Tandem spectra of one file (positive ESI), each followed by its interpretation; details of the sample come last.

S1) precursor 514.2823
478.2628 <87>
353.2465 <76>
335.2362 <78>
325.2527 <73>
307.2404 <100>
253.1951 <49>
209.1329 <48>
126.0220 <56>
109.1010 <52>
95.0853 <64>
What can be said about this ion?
Likely formula C26H43NO7S ([M+H]+, ion C26H44NO7S+). Likely class: Steroids and steroid derivatives. (p = 0.95). RT = 3.9 min.
Peaks:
- 478.2628 C26H40NO5S+ (2 H2O lost)
- 353.2465 C24H33O2+ (C2H11NO5S lost)
- 335.2362 C24H31O+ (C2H13NO6S lost)
- 325.2527 C23H33O+ (C3H11NO6S lost)
- 253.1951 C19H25+
- 209.1329 C16H17+
- 126.0220 C2H8NO3S+
- 109.1010 C8H13+
- 95.0853 C7H11+
Structure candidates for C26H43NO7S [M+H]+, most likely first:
- CC(=CCC(=O)NCCS(=O)(=O)O)C1CCC2C3C(O)C(O)C4CC(O)CCC4(C)C3CCC12C (in silico) 20%
- CC(C=CC(=O)NCCS(=O)(=O)O)C1CCC2C3C(O)CC4CC(O)CCC4(C)C3CC(O)C12C (in silico) 3%
- none of these 77%

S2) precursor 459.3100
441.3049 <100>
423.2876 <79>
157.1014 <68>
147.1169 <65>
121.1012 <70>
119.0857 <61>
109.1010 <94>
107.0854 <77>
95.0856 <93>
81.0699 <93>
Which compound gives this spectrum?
Low-mass fragments fit 157.1014 C12H13+, 147.1169 C11H15+, 121.1012 C9H13+, 119.0857 C9H11+, 109.1010 C8H13+, 107.0854 C8H11+, 95.0856 C7H11+, 81.0699 C6H9+. RT = 4.0 min

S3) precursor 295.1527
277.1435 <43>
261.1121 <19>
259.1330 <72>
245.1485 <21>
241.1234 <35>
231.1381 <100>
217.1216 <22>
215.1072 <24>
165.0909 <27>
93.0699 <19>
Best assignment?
Likely formula C16H22O5 ([M+H]+, ion C16H23O5+). (p = 0.75). RT = 4.1 min.
Peaks:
- 277.1435 C16H21O4+ (H2O lost)
- 261.1121 C15H17O4+ (CH6O lost)
- 259.1330 C16H19O3+ (2 H2O lost)
- 231.1381 C15H19O2+ (CH2O2 + H2O lost)
- 217.1216 C14H17O2+ (C2H6O3 lost)
- 215.1072 C14H15O2+ (C2H8O3 lost)
- 165.0909 C10H13O2+ (C6H10O3 lost)
- 93.0699 C7H9+
Structure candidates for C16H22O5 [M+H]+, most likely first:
- Tocopheronic acid, CC1=C(C)C(=O)C(CCC(C)(O)CCC(=O)O)=C(C)C1=O 48%
- none of these 52%

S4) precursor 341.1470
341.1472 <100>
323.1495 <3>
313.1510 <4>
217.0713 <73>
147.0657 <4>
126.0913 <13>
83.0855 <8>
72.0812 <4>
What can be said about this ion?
Best ion formula, uncertain: C17H22N2NaO4+. This scan alone may not settle the call. (p = 0.69). RT = 3.6 min.
Peaks:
- 341.1472 C17H22N2NaO4+ (precursor)
- 217.0713 C10H12NNaO3+•
- 147.0657 C6H11O4+ (C11H11N2Na lost)
- 126.0913 C7H12NO+
- 83.0855 C6H11+
- 72.0812 C4H10N+

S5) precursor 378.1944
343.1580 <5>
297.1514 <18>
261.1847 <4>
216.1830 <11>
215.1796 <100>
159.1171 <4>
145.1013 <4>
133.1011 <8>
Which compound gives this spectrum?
Tentative formulas, best first: C17H32NO6S+ 0.33. Low-mass fragments fit 133.1011 C10H13+. RT = 3.7 min

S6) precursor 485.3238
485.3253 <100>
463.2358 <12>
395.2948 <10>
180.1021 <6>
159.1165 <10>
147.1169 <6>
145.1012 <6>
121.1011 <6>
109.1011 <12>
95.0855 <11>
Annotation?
Best ion formula, uncertain: C28H46NaO5+. (p = 0.53). RT = 4.3 min.
Peaks:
- 485.3253 C28H46NaO5+ (precursor)
- 395.2948 C27H39O2+ (CH7NaO3 lost)
- 159.1165 C12H15+
- 147.1169 C11H15+
- 145.1012 C11H13+
- 121.1011 C9H13+
- 109.1011 C8H13+
- 95.0855 C7H11+

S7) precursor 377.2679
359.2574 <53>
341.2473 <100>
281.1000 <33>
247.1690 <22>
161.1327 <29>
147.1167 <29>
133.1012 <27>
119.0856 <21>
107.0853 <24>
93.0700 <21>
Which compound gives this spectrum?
Tentatively Norcholic acid, CC(CC(=O)O)C1CCC2C3C(O)CC4CC(O)CCC4(C)C3CC(O)C12C (C23H38O5, [M+H-H2O]+). Likely class: Steroids and steroid derivatives. (p = 0.56). RT = 4.1 min.
Peaks:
- 359.2574 C23H35O3+ (H2O lost)
- 341.2473 C23H33O2+ (2 H2O lost)
- 247.1690 C16H23O2+ (C7H14O2 lost)
- 161.1327 C12H17+
- 147.1167 C11H15+
- 133.1012 C10H13+
- 119.0856 C9H11+
- 107.0853 C8H11+
- 93.0700 C7H9+
Structure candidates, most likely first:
- Norcholic acid, CC(CC(=O)O)C1CCC2C3C(O)CC4CC(O)CCC4(C)C3CC(O)C12C as [M+H-H2O]+ 56%
- Noravicholic acid, CC(CC(=O)O)C1C(O)CC2C3C(O)CC4CC(O)CCC4(C)C3CCC21C as [M+H-H2O]+ 6%
- CC(CC(=O)O)C1CCC2C3C=CC4CC(O)CCC4(C)C3CC(O)C12C as [M+H]+ 5%
- Norhyocholic acid, CC(CC(=O)O)C1CCC2C3C(O)C(O)C4CC(O)CCC4(C)C3CCC12C as [M+H-H2O]+ 3%
- none of these 30%

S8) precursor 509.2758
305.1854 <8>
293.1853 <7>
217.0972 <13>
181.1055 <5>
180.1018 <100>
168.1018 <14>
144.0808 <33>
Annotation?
Best ion formula, uncertain: C28H37N4O5+. This ion alone may not settle the call. (p = 0.51). RT = 3.9 min.
Peaks:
- 305.1854 C17H25N2O3+
- 293.1853 C16H25N2O3+
- 217.0972 C12H13N2O2+
- 180.1018 C10H14NO2+
- 168.1018 C9H14NO2+
- 144.0808 C10H10N+

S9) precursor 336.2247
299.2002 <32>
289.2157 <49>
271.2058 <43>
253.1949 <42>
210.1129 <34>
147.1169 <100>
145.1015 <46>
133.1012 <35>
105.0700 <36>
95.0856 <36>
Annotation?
The ion is C20H31O4+. The selected precursor is its M+1 isotope peak. (p = 0.92). RT = 3.7 min

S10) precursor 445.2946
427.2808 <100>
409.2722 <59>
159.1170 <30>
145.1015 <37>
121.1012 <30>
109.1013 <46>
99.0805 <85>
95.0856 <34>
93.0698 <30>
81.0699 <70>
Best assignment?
The ion is C27H41O5+. (p = 1.00). RT = 3.8 min.
Peaks:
- 409.2722 C27H37O3+ (2 H2O lost)
- 159.1170 C12H15+
- 145.1015 C11H13+
- 121.1012 C9H13+
- 109.1013 C8H13+
- 99.0805 C6H11O+
- 95.0856 C7H11+
- 93.0698 C7H9+
- 81.0699 C6H9+

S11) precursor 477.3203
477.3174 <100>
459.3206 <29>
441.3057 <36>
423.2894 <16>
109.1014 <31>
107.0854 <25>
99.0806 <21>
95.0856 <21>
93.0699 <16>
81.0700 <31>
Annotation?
Mass differences fit 3 H2O to 423.2894. Low-mass fragments fit 109.1014 C8H13+, 107.0854 C8H11+, 99.0806 C6H11O+, 95.0856 C7H11+, 93.0699 C7H9+, 81.0700 C6H9+. RT = 3.9 min

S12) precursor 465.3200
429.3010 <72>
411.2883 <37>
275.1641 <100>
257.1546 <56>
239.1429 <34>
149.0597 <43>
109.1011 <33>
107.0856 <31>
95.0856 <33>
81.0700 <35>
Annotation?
[M+H]+ of C27H44O6; a weak lead is Ecdysone, CC(C(O)CCC(C)(C)O)C1CCC2(O)C3=CC(=O)C4CC(O)C(O)CC4(C)C3CCC12C or something close to it. Likely class: Steroids and steroid derivatives. (p = 0.59). RT = 3.8 min.
Peaks:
- 429.3010 C27H41O4+ (2 H2O lost)
- 411.2883 C27H39O3+ (3 H2O lost)
- 275.1641 C17H23O3+ (C10H22O3 lost)
- 239.1429 C17H19O+
- 149.0597 C9H9O2+
- 109.1011 C8H13+
- 107.0856 C8H11+
- 95.0856 C7H11+
- 81.0700 C6H9+
Structure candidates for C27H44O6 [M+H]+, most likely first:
- Ecdysone, CC(C(O)CCC(C)(C)O)C1CCC2(O)C3=CC(=O)C4CC(O)C(O)CC4(C)C3CCC12C 27%
- CC(C)(O)CCC(O)C(C)(O)C1CCC2C3=CC(=O)C4CC(O)C(O)CC4(C)C3CCC21C 6%
- Ponasterone A, CC(C)CCC(O)C(C)(O)C1CCC2(O)C3=CC(=O)C4CC(O)C(O)CC4(C)C3CCC12C 5%
- CC(C(O)CCC(C)(C)O)C1CCC2(O)C3=CCC4CC(O)C(O)C(=O)C4(C)C3CCC12C 3%
- none of these 59%

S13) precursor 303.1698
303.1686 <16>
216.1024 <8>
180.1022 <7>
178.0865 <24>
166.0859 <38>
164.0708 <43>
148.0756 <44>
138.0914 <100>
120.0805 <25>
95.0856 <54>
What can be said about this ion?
Best ion formula, uncertain: C17H23N2O3+. This spectrum alone may not be enough to confirm it. (p = 0.77). RT = 3.9 min.
Peaks:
- 303.1686 C17H23N2O3+ (precursor)
- 216.1024 C13H14NO2+ (C4H9NO lost)
- 180.1022 C10H14NO2+ (C7H9NO lost)
- 178.0865 C10H12NO2+ (C7H11NO lost)
- 166.0859 C9H12NO2+ (C8H11NO lost)
- 164.0708 C9H10NO2+ (C8H13NO lost)
- 148.0756 C9H10NO+ (C8H13NO2 lost)
- 138.0914 C8H12NO+ (C9H11NO2 lost)
- 120.0805 C8H10N+ (C9H13NO3 lost)
- 95.0856 C7H11+
Structure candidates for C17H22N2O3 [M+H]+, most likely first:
- CCC1=C(C)C(=O)NC1=Cc1[nH]c(C)c(CCC(=O)O)c1C 11%
- C=CC1=C(C)C(Cc2[nH]cc(CCC(=O)OC)c2C)NC1=O 4%
- none of these 85%

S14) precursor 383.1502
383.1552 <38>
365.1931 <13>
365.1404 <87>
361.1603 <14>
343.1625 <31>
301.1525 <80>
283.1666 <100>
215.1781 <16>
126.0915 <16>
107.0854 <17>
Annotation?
Mass differences fit H2O to 365.1404. Low-mass fragments fit 126.0915 C7H12NO+, 107.0854 C8H11+. RT = 3.7 min

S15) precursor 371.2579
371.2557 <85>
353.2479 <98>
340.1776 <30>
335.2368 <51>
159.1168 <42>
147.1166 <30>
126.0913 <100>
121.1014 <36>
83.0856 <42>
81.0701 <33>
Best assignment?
Mass differences fit H2O to 353.2479, 2 H2O to 335.2368. Low-mass fragments fit 159.1168 C12H15+, 147.1166 C11H15+, 126.0913 C7H12NO+, 121.1014 C9H13+, 83.0856 C6H11+, 81.0701 C6H9+. RT = 3.6 min

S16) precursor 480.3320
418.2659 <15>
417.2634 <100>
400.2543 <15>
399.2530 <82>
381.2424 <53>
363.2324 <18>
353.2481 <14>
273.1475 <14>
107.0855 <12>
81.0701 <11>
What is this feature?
Likely formula C27H42O6 ([M+NH4]+, ion C27H46NO6+). (p = 0.84). RT = 4.2 min.
Peaks:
- 417.2634 C25H37O5+ (C2H9NO lost)
- 399.2530 C25H35O4+ (C2H11NO2 lost)
- 381.2424 C25H33O3+ (C2H13NO3 lost)
- 363.2324 C25H31O2+ (C2H15NO4 lost)
- 353.2481 C24H33O2+ (C3H13NO4 lost)
- 107.0855 C8H11+
- 81.0701 C6H9+

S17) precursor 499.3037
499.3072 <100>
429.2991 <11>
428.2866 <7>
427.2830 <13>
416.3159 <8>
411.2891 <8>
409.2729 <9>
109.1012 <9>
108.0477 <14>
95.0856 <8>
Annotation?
Low-mass fragments fit 109.1012 C8H13+, 95.0856 C7H11+. RT = 4.1 min

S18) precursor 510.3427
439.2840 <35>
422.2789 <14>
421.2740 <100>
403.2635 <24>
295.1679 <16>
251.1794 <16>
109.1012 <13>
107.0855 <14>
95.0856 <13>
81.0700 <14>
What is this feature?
Likely formula C28H44O7 ([M+NH4]+, ion C28H48NO7+). (p = 0.77). RT = 4.1 min.
Peaks:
- 439.2840 C28H39O4+ (H9NO3 lost)
- 421.2740 C28H37O3+ (H11NO4 lost)
- 251.1794 C19H23+
- 109.1012 C8H13+
- 107.0855 C8H11+
- 95.0856 C7H11+
- 81.0700 C6H9+

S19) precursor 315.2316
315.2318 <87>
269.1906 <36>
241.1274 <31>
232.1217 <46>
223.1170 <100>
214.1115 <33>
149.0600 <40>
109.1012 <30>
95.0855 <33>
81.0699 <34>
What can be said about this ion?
The ion is C21H31O2+. (p = 0.99). RT = 4.3 min.
Peaks:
- 315.2318 C21H31O2+ (precursor)
- 269.1906 C19H25O+ (C2H6O lost)
- 149.0600 C9H9O2+ (C12H22 lost)
- 109.1012 C8H13+
- 95.0855 C7H11+
- 81.0699 C6H9+

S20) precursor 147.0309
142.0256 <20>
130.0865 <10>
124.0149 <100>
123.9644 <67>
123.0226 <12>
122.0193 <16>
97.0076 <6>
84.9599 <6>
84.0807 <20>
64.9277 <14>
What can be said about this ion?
Unassigned. RT = 4.2 min

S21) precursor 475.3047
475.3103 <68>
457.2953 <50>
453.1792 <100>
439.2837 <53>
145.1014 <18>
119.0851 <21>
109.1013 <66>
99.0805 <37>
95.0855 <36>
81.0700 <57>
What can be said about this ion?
Best ion formula, uncertain: C28H43O6+. (p = 0.57). RT = 4.0 min.
Peaks:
- 475.3103 C28H43O6+ (precursor)
- 457.2953 C28H41O5+ (H2O lost)
- 439.2837 C28H39O4+ (2 H2O lost)
- 145.1014 C11H13+
- 119.0851 C9H11+
- 109.1013 C8H13+
- 99.0805 C6H11O+
- 95.0855 C7H11+
- 81.0700 C6H9+

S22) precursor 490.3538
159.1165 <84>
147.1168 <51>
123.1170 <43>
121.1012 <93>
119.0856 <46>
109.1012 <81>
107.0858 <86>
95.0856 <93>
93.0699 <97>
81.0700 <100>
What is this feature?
Tentative formulas, best first: C29H48NO5+ 0.35. Low-mass fragments fit 159.1165 C12H15+, 147.1168 C11H15+, 123.1170 C9H15+, 121.1012 C9H13+, 119.0856 C9H11+, 109.1012 C8H13+, 107.0858 C8H11+, 95.0856 C7H11+, 93.0699 C7H9+, 81.0700 C6H9+. RT = 4.1 min

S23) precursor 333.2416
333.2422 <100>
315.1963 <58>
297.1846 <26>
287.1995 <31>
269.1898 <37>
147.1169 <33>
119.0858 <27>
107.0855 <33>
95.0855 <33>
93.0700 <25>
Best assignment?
The ion is C21H33O3+. Likely class: Steroids and steroid derivatives. (p = 1.00). RT = 4.1 min.
Peaks:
- 333.2422 C21H33O3+ (precursor)
- 287.1995 C19H27O2+ (C2H6O lost)
- 269.1898 C19H25O+ (C2H8O2 lost)
- 147.1169 C11H15+ (C10H18O3 lost)
- 119.0858 C9H11+
- 107.0855 C8H11+
- 95.0855 C7H11+
- 93.0700 C7H9+

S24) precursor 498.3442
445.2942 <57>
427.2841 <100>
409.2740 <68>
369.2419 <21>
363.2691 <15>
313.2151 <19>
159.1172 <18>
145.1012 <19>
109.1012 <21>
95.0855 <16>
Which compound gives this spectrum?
Likely formula C27H44O7 ([M+NH4]+, ion C27H48NO7+). (p = 0.71). RT = 3.9 min.
Peaks:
- 445.2942 C27H41O5+ (2 H2O + NH3 lost)
- 427.2841 C27H39O4+ (H9NO3 lost)
- 409.2740 C27H37O3+ (H11NO4 lost)
- 369.2419 C24H33O3+ (C3H15NO4 lost)
- 363.2691 C26H35O+ (CH13NO6 lost)
- 159.1172 C12H15+
- 145.1012 C11H13+
- 109.1012 C8H13+
- 95.0855 C7H11+
Structure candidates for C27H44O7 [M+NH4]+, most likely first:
- Ecdysterone, CC(C)(O)CCC(O)C(C)(O)C1CCC2(O)C3=CC(=O)C4CC(O)C(O)CC4(C)C3CCC12C 27%
- none of these 73%

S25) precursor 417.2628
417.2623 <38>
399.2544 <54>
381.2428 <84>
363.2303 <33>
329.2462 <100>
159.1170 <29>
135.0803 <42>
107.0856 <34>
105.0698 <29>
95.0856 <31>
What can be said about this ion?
The ion is C25H37O5+. (p = 1.00). RT = 3.7 min.
Peaks:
- 417.2623 C25H37O5+ (precursor)
- 399.2544 C25H35O4+ (H2O lost)
- 381.2428 C25H33O3+ (2 H2O lost)
- 159.1170 C12H15+
- 135.0803 C9H11O+
- 107.0856 C8H11+
- 105.0698 C8H9+
- 95.0856 C7H11+

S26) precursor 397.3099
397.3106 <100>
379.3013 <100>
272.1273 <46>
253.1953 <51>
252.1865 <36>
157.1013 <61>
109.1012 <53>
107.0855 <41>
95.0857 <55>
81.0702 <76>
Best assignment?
The ion is C27H41O2+. Likely class: Steroids and steroid derivatives. (p = 1.00). RT = 4.0 min.
Peaks:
- 397.3106 C27H41O2+ (precursor)
- 253.1953 C19H25+ (C8H16O2 lost)
- 252.1865 C19H24+•
- 157.1013 C12H13+
- 109.1012 C8H13+
- 107.0855 C8H11+
- 95.0857 C7H11+
- 81.0702 C6H9+

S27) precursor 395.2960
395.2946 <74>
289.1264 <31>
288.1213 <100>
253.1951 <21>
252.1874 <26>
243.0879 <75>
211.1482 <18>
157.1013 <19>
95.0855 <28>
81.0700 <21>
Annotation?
Likely formula C27H42O4 ([M+H-2H2O]+, ion C27H39O2+). RT = 4.1 min

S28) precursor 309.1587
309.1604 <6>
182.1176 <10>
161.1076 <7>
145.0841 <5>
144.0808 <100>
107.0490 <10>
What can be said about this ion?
Best ion formula, uncertain: C19H21N2O2+. (p = 0.68). RT = 4.2 min.
Peaks:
- 309.1604 C19H21N2O2+ (precursor)
- 182.1176 C10H16NO2+ (C9H5N lost)
- 161.1076 C10H13N2+ (C9H8O2 lost)
- 144.0808 C10H10N+ (C9H11NO2 lost)
- 107.0490 C7H7O+

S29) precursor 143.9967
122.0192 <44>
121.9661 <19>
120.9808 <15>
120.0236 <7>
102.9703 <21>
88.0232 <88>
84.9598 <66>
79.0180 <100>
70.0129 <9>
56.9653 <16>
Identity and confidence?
Low-mass fragments fit 79.0180 C5H3O+. RT = 4.3 min

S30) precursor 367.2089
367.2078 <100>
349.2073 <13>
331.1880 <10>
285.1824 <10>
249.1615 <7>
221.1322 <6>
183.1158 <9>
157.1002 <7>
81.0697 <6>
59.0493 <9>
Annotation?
Best ion formula, uncertain: C18H32NaO6+. (p = 0.55). RT = 3.8 min.
Peaks:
- 367.2078 C18H32NaO6+ (precursor)
- 157.1002 C12H13+
- 81.0697 C6H9+
- 59.0493 C3H7O+

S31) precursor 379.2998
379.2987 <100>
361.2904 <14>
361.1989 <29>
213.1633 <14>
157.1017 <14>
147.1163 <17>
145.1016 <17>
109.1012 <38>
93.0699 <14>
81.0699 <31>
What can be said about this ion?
The ion is C27H39O+. Likely class: Steroids and steroid derivatives. This scan alone may not settle the call. (p = 0.94). RT = 4.0 min.
Peaks:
- 379.2987 C27H39O+ (precursor)
- 213.1633 C16H21+ (C11H18O lost)
- 157.1017 C12H13+
- 147.1163 C11H15+
- 145.1016 C11H13+
- 109.1012 C8H13+
- 93.0699 C7H9+
- 81.0699 C6H9+

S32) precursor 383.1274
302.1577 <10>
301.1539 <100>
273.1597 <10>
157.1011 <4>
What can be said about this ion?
Tentative formulas, best first: C17H23N2O6S+ 0.10. RT = 3.8 min

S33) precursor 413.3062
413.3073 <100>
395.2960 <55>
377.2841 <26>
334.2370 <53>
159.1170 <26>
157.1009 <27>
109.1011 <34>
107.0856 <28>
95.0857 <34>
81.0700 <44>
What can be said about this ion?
Likely formula C27H40O3 ([M+H]+, ion C27H41O3+). This scan alone may not settle the call. (p = 0.77). RT = 3.9 min.
Peaks:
- 413.3073 C27H41O3+ (precursor)
- 377.2841 C27H37O+ (2 H2O lost)
- 159.1170 C12H15+
- 157.1009 C12H13+
- 109.1011 C8H13+
- 107.0856 C8H11+
- 95.0857 C7H11+
- 81.0700 C6H9+
Structure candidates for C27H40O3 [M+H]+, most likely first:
- Calcipotriol, C=C1C(=CC=C2CCCC3(C)C2CCC3C(C)C=CC(O)C2CC2)CC(O)CC1O 33%
- C=C(CCC(C)C1CCC2C3=C(CC4CC421)C1(C)CCC(O)CC1C(=O)O3)C(C)C 3%
- none of these 64%

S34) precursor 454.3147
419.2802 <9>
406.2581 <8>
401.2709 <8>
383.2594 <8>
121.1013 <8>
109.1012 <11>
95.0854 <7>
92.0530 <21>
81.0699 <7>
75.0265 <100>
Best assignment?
The ion is C25H44NO6+. This scan alone may not settle the call. Much of the strong signal is not assigned to this ion. RT = 4.0 min

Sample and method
Organism: Rattus norvegicus
Acquired on: maXis
Study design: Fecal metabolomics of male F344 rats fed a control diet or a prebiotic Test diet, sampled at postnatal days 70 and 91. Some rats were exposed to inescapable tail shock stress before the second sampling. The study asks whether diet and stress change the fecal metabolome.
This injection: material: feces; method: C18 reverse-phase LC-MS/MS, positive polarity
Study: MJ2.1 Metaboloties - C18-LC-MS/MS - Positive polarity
Tags: MJ2.1 metabolites
